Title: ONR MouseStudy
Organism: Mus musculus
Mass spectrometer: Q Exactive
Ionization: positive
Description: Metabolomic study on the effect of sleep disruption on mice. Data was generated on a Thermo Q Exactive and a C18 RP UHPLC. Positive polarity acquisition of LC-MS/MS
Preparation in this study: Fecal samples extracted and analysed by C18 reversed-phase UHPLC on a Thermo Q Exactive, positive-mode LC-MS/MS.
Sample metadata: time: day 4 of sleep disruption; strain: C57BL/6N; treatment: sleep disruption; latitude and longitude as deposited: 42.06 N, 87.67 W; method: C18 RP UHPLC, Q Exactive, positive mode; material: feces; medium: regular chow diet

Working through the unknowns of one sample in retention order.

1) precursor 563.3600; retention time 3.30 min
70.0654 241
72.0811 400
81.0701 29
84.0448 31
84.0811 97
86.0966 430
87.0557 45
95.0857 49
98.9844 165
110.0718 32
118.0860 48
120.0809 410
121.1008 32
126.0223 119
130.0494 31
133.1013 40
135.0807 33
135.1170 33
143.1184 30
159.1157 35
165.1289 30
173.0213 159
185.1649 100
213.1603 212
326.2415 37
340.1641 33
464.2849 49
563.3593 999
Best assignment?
By mass alone: 135.1170 C10H15+, 133.1013 C10H13+, 121.1008 C9H13+, 120.0809 C8H10N+, 118.0860 C5H12NO2+, 95.0857 C7H11+, 87.0557 C3H7N2O+, 86.0966 C5H12N+, 84.0811 C5H10N+, 84.0448 C4H6NO+, 81.0701 C6H9+, 72.0811 C4H10N+, 70.0654 C4H8N+. Often a marker: 120.0809 (phenylalanine immonium), 86.0966 (leucine or isoleucine immonium), 84.0811 (lysine or pipecolate immonium); isomers are possible.

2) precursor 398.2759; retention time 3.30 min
57.0341 25
59.0496 796 C3H7O+
60.0530 31
60.0813 26
67.0545 50 C5H7+
70.0656 38
72.0812 34
79.0546 25
81.0700 66 C6H9+
84.0810 34
85.0286 73 C4H5O2+
85.0650 29
86.0966 34
93.0700 25
95.0855 37
103.0754 148 C5H11O2+
107.0857 35
109.1014 28
117.0912 77 C6H13O2+
119.0857 25
123.1170 39
131.0703 999 C6H11O3+
132.0737 72
133.1011 42 C10H13+
149.1335 24
189.1124 32
190.0869 24
267.1181 35
Best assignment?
Ion C18H40NO8+, likely [M+NH4]+ of C18H36O8; structure open. Class: Organooxygen compounds. This scan alone may not settle the call. Estimated probability 0.83.
Candidates for C18H36O8 [M+NH4]+, with the chance of each: CC(O)COC(C)COC(C)COC(C)COC(C)COC(C)C(=O)O (in silico) 0.16; CC(O)COC(C)COC(C)COC(C)C(=O)OC(C)COC(C)CO 0.03; none of these 0.81

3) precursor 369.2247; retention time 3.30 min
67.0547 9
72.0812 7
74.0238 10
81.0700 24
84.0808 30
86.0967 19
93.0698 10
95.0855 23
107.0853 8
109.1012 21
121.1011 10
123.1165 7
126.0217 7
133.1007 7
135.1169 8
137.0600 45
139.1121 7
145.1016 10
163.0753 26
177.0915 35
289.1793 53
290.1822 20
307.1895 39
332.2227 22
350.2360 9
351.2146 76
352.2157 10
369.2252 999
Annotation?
Precursor loses H2O to 351.2146. By mass alone: 145.1016 C11H13+, 135.1169 C10H15+, 123.1165 C9H15+, 121.1011 C9H13+, 109.1012 C8H13+, 107.0853 C8H11+, 95.0855 C7H11+, 93.0698 C7H9+, 86.0967 C5H12N+, 84.0808 C5H10N+, 81.0700 C6H9+, 74.0238 C2H4NO2+, 72.0812 C4H10N+, 67.0547 C5H7+. Often a marker: 86.0967 (leucine or isoleucine immonium), 84.0808 (lysine or pipecolate immonium); isomers are possible.

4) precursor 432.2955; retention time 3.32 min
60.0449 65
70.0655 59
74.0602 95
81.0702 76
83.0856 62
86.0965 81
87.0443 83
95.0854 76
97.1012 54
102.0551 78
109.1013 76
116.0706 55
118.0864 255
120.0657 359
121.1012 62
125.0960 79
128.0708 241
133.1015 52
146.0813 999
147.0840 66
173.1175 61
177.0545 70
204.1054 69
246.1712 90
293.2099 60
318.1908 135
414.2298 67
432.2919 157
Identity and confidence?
Ranked ion formulas (unconfirmed): C22H42NO7+ 0.44. By mass alone: 146.0813 C6H12NO3+, 133.1015 C10H13+, 121.1012 C9H13+, 120.0657 C4H10NO3+, 118.0864 C5H12NO2+, 116.0706 C5H10NO2+, 109.1013 C8H13+, 102.0551 C4H8NO2+, 97.1012 C7H13+, 95.0854 C7H11+, 87.0443 C4H7O2+, 86.0965 C5H12N+, 83.0856 C6H11+, 81.0702 C6H9+, 74.0602 C3H8NO+, 70.0655 C4H8N+, 60.0449 C2H6NO+.

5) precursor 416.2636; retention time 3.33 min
57.0705 151 C4H9+
60.0813 206
69.0703 79 C5H9+
70.0655 223
71.0858 85 C5H11+
72.0810 93
81.0704 321 C6H9+
83.0859 81 C6H11+
84.0811 178
85.0284 127 C4H5O2+
86.0604 96
86.0967 190
95.0857 178 C7H11+
97.1012 200 C7H13+
99.0805 212 C6H11O+
102.0915 999
109.1011 200 C8H13+
119.0857 180 C9H11+
121.1013 201 C9H13+
125.0962 194 C8H13O+
127.1122 157 C8H15O+
130.0500 81
133.1014 86 C10H13+
147.1166 81 C11H15+
271.2054 84 C19H27O+
317.2101 92 C20H29O3+ (loss of CH9NO4)
398.2548 299 C21H36NO6+ (loss of H2O)
416.2606 502 C21H38NO7+ (precursor)
What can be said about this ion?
Ion formula probably C21H38NO7+. This spectrum alone may not be enough to confirm it. Estimated probability 0.55.

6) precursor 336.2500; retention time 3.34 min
55.0549 9
60.0813 24 C3H10N+
67.0546 15 C5H7+
69.0702 17 C5H9+
81.0699 21 C6H9+
83.0856 8
84.0808 21 C5H10N+
85.0286 264 C4H5O2+
91.0543 18 C7H7+
93.0699 18 C7H9+
95.0856 9
105.0700 29 C8H9+
107.0855 17 C8H11+
109.0648 8
109.1011 8
119.0856 17 C9H11+
120.0806 8
121.1012 15 C9H13+
133.1013 9
144.1020 8
147.1169 53 C11H15+
157.0499 16
175.1116 25 C12H15O+
220.0946 9
274.2159 49 C18H28NO+ (loss of C2H6O2)
277.1433 26
292.2262 29 C18H30NO2+ (loss of C2H4O)
336.2532 999 C20H34NO3+ (precursor)
Best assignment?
Ion formula probably C20H34NO3+. Estimated probability 0.76.

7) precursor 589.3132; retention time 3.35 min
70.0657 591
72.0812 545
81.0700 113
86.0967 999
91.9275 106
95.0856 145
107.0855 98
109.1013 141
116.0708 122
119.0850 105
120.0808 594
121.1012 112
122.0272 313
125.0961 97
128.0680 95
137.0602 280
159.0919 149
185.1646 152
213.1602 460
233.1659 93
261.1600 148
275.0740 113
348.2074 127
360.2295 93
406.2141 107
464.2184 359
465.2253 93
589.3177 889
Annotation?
By mass alone: 121.1012 C9H13+, 120.0808 C8H10N+, 116.0708 C5H10NO2+, 109.1013 C8H13+, 107.0855 C8H11+, 95.0856 C7H11+, 86.0967 C5H12N+, 81.0700 C6H9+, 72.0812 C4H10N+, 70.0657 C4H8N+. Often a marker: 120.0808 (phenylalanine immonium), 86.0967 (leucine or isoleucine immonium), 70.0657 (proline immonium); isomers are possible.

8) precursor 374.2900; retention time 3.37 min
67.0547 42 C5H7+
70.0655 82 C4H8N+
81.0701 63 C6H9+
88.0759 999 C4H10NO+
93.0701 77 C7H9+
95.0858 80 C7H11+
107.0856 73 C8H11+
109.1014 48 C8H13+
119.0855 40 C9H11+
121.0650 38
121.1015 53 C9H13+
123.0806 38
133.1015 40
135.0809 59 C9H11O+
135.1169 37
137.0597 64 C8H9O2+
137.0962 37
147.1170 45 C11H15+
159.1169 48 C12H15+
188.1645 316 C10H22NO2+
217.1227 39
234.0220 89
235.1333 46
260.1862 54 C13H26NO4+
275.2007 40
280.0274 60
321.1692 57
374.2921 130 C20H40NO5+ (precursor)
What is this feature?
Ion formula probably C20H40NO5+. This scan alone may not settle the call. Estimated probability 0.75.

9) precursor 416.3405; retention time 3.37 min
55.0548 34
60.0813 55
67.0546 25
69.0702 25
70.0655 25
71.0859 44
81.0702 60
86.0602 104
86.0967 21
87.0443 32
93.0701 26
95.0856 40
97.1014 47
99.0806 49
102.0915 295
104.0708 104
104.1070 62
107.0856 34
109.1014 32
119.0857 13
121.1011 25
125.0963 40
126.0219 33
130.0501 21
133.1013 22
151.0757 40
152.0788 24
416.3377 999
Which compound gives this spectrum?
By mass alone: 133.1013 C10H13+, 130.0501 C5H8NO3+, 121.1011 C9H13+, 109.1014 C8H13+, 107.0856 C8H11+, 104.1070 C5H14NO+, 104.0708 C4H10NO2+, 97.1014 C7H13+, 95.0856 C7H11+, 93.0701 C7H9+, 87.0443 C4H7O2+, 86.0967 C5H12N+, 86.0602 C4H8NO+, 81.0702 C6H9+, 71.0859 C5H11+, 70.0655 C4H8N+, 69.0702 C5H9+, 67.0546 C5H7+, 60.0813 C3H10N+, 55.0548 C4H7+. Often a marker: 104.1070 (choline); isomers are possible.

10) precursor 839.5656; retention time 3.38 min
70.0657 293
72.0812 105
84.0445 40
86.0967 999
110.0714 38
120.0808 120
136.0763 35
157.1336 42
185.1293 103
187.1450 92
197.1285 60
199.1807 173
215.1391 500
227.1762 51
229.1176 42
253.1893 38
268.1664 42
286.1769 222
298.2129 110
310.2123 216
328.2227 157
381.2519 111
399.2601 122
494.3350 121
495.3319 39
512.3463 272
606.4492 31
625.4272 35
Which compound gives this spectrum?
By mass alone: 120.0808 C8H10N+, 86.0967 C5H12N+, 72.0812 C4H10N+, 70.0657 C4H8N+. Often a marker: 86.0967 (leucine or isoleucine immonium), 70.0657 (proline immonium); isomers are possible.

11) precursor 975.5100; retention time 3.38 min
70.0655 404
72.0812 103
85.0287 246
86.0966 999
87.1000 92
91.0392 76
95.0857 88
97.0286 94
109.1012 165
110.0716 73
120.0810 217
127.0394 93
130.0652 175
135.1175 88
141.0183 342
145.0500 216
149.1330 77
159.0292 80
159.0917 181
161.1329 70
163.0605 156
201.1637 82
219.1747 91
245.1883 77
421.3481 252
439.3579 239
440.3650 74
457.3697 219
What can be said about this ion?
By mass alone: 161.1329 C12H17+, 159.0917 C10H11N2+, 149.1330 C11H17+, 135.1175 C10H15+, 130.0652 C9H8N+, 120.0810 C8H10N+, 109.1012 C8H13+, 95.0857 C7H11+, 91.0392 C3H7O3+, 86.0966 C5H12N+, 85.0287 C4H5O2+, 72.0812 C4H10N+, 70.0655 C4H8N+. Often a marker: 159.0917 (tryptophan immonium), 130.0652 (indole methylene), 120.0810 (phenylalanine immonium); isomers are possible.

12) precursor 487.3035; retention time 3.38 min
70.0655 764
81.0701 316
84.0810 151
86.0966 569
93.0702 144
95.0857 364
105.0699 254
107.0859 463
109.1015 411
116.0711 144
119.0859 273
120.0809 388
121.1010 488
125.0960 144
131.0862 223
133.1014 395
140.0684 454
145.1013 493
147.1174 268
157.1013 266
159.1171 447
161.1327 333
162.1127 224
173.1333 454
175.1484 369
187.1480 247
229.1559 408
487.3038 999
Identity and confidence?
By mass alone: 173.1333 C13H17+, 161.1327 C12H17+, 159.1171 C12H15+, 157.1013 C12H13+, 147.1174 C11H15+, 145.1013 C11H13+, 133.1014 C10H13+, 131.0862 C10H11+, 121.1010 C9H13+, 120.0809 C8H10N+, 119.0859 C9H11+, 116.0711 C5H10NO2+, 109.1015 C8H13+, 107.0859 C8H11+, 105.0699 C8H9+, 95.0857 C7H11+, 93.0702 C7H9+, 86.0966 C5H12N+, 84.0810 C5H10N+, 81.0701 C6H9+, 70.0655 C4H8N+. Often a marker: 120.0809 (phenylalanine immonium), 86.0966 (leucine or isoleucine immonium), 84.0810 (lysine or pipecolate immonium); isomers are possible.

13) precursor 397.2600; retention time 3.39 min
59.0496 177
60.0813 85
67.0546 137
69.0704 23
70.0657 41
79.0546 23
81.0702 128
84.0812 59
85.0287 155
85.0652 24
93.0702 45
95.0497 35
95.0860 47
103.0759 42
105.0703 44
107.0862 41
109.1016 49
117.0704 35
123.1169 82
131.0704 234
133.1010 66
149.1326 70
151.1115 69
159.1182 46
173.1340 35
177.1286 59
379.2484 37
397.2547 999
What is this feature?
Ranked ion formulas (unconfirmed): C21H38N2O3P+ 0.11. Precursor loses H2O to 379.2484. By mass alone: 159.1182 C12H15+, 149.1326 C11H17+, 133.1010 C10H13+, 123.1169 C9H15+, 117.0704 C9H9+, 109.1016 C8H13+, 107.0862 C8H11+, 105.0703 C8H9+, 95.0860 C7H11+, 93.0702 C7H9+, 85.0287 C4H5O2+, 84.0812 C5H10N+, 81.0702 C6H9+, 79.0546 C6H7+, 70.0657 C4H8N+, 69.0704 C5H9+, 67.0546 C5H7+, 60.0813 C3H10N+, 59.0496 C3H7O+. Often a marker: 85.0287 (the acylcarnitine marker), 84.0812 (lysine or pipecolate immonium), 70.0657 (proline immonium); isomers are possible.

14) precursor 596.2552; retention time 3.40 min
70.0655 110 C4H8N+
72.0811 99 C4H10N+
73.0289 118 C3H5O2+
86.0965 261 C5H12N+
89.0598 509 C4H9O2+
120.0805 138 C8H10N+
122.0714 451
126.0221 999 C2H8NO3S+
133.0861 300 C6H13O3+
159.1172 110 C12H15+
167.0928 103 C6H15O5+
177.1123 119 C8H17O4+
185.1322 97 C14H17+
199.1480 146 C15H19+
208.0640 199 C7H14NO4S+
209.1326 225 C16H17+
213.1622 159
227.1435 200 C16H19O+
227.1789 133 C17H23+
241.1946 107 C18H25+
301.1079 145
319.2417 322 C24H31+
337.2522 688 C24H33O+
338.2567 182
462.2677 990
463.2706 283
464.2823 114 C22H42NO9+
480.2773 229 C22H42NO10+
Annotation?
Tentatively 3-Sulfocholyltaurine, CC(CCC(=O)NCCS(=O)(=O)O)C1CCC2C3C(O)CC4CC(OS(=O)(=O)O)CCC4(C)C3CC(O)C12C or a related isomer (C26H45NO10S2, [M+H]+). Class: Steroids and steroid derivatives. Estimated probability 0.52.
Candidates for C26H45NO10S2 [M+H]+, with the chance of each: 3-Sulfocholyltaurine, CC(CCC(=O)NCCS(=O)(=O)O)C1CCC2C3C(O)CC4CC(OS(=O)(=O)O)CCC4(C)C3CC(O)C12C 0.16; none of these 0.84

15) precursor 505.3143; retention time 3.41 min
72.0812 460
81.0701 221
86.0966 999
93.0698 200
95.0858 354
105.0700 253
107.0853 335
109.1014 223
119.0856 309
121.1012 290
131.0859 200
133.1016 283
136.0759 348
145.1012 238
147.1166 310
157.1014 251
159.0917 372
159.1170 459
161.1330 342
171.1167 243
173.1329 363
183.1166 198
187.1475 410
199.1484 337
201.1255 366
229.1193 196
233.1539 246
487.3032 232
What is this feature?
Ranked ion formulas (unconfirmed): C24H45N2O9+ 0.15. Precursor loses H2O to 487.3032. By mass alone: 173.1329 C13H17+, 171.1167 C13H15+, 161.1330 C12H17+, 159.1170 C12H15+, 159.0917 C10H11N2+, 157.1014 C12H13+, 147.1166 C11H15+, 145.1012 C11H13+, 133.1016 C10H13+, 131.0859 C10H11+, 121.1012 C9H13+, 119.0856 C9H11+, 109.1014 C8H13+, 107.0853 C8H11+, 105.0700 C8H9+, 95.0858 C7H11+, 93.0698 C7H9+, 86.0966 C5H12N+, 81.0701 C6H9+, 72.0812 C4H10N+. Often a marker: 159.0917 (tryptophan immonium), 86.0966 (leucine or isoleucine immonium); isomers are possible.

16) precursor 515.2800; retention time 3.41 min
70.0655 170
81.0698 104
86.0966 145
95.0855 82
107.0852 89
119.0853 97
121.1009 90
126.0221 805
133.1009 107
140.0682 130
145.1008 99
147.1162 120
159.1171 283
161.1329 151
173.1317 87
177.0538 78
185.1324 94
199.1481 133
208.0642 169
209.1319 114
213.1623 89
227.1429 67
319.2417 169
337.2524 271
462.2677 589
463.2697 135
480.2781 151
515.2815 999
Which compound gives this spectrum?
By mass alone: 161.1329 C12H17+, 159.1171 C12H15+, 133.1009 C10H13+, 121.1009 C9H13+, 119.0853 C9H11+, 107.0852 C8H11+, 95.0855 C7H11+, 86.0966 C5H12N+, 81.0698 C6H9+, 70.0655 C4H8N+. Often a marker: 86.0966 (leucine or isoleucine immonium), 70.0655 (proline immonium); isomers are possible.

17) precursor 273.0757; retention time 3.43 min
81.0701 51
84.9596 44
93.0696 30
95.0492 162 C6H7O+
95.0856 47
105.0700 30
107.0493 348 C7H7O+
107.0858 95
119.0856 33
123.0442 940 C7H7O2+
124.0474 109
131.0857 45
145.1011 32
151.0393 247 C8H7O3+
153.0187 80 C7H5O4+
153.0918 36
159.1176 35
179.0340 456 C9H7O4+ (loss of C6H6O)
180.0367 40
182.9901 36
222.1082 39
227.0707 141 C14H11O3+ (loss of CH2O2)
228.1050 30
232.9280 99
249.1240 42
255.0659 311 C15H11O4+ (loss of H2O)
256.0696 46
273.0757 999 C15H13O5+ (precursor)
Which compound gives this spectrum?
Tentatively BIDD:ER0071, O=C1c2c(O)cc(O)cc2OCC1c1ccc(O)cc1 or a related isomer (C15H12O5, [M+H]+). Estimated probability 0.51.
Candidates for C15H12O5 [M+H]+, with the chance of each: BIDD:ER0071, O=C1c2c(O)cc(O)cc2OCC1c1ccc(O)cc1 0.34; 6-Hydroxydihydrodaidzein, O=C1c2cc(O)c(O)cc2OCC1c1ccc(O)cc1 0.19; 6,7-dihydroxy-3-(4-hydroxyphenyl)-3,4-dihydrochromen-2-one, O=C1Oc2cc(O)c(O)cc2CC1c1ccc(O)cc1 0.09; 7,8-dihydroxy-3-(4-hydroxyphenyl)-3,4-dihydrochromen-2-one, O=C1Oc2c(ccc(O)c2O)CC1c1ccc(O)cc1 0.07; 8-Hydroxydihydrodaidzein, O=C1c2ccc(O)c(O)c2OCC1c1ccc(O)cc1 0.07; none of these 0.24

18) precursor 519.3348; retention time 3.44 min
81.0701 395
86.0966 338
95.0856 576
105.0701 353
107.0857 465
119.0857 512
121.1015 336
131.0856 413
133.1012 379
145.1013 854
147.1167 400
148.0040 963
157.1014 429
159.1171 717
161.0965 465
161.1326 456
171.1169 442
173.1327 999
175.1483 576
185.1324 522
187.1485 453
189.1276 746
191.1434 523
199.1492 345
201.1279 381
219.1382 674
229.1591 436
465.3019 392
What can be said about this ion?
Precursor loses 3 H2O to 465.3019. By mass alone: 173.1327 C13H17+, 171.1169 C13H15+, 161.1326 C12H17+, 159.1171 C12H15+, 157.1014 C12H13+, 147.1167 C11H15+, 145.1013 C11H13+, 133.1012 C10H13+, 131.0856 C10H11+, 121.1015 C9H13+, 119.0857 C9H11+, 107.0857 C8H11+, 105.0701 C8H9+, 95.0856 C7H11+, 86.0966 C5H12N+, 81.0701 C6H9+. Often a marker: 86.0966 (leucine or isoleucine immonium); isomers are possible.

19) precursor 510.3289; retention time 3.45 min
67.0546 236 C5H7+
70.0655 161
71.0860 277 C5H11+
81.0702 346 C6H9+
83.0857 156 C6H11+
85.0286 178 C4H5O2+
93.0702 201 C7H9+
95.0857 219 C7H11+
97.1012 254 C7H13+
99.0807 328 C6H11O+
107.0859 247 C8H11+
109.1014 243 C8H13+
121.1013 182 C9H13+
125.0961 345 C8H13O+
127.0390 250 C6H7O3+
133.1013 149 C10H13+
135.1170 183 C10H15+
149.1329 167 C11H17+
151.1119 269 C10H15O+
161.1331 200 C12H17+
173.1175 212 C9H17O3+
179.1433 218 C12H19O+
189.1123 405 C9H17O4+
195.1382 290 C12H19O2+
213.1478 190 C12H21O3+
277.2161 999 C18H29O2+
278.2196 174
295.2267 303
What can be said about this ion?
Ion C24H48NO10+, likely [M+NH4]+ of C24H44O10; structure open. Estimated probability 0.89.
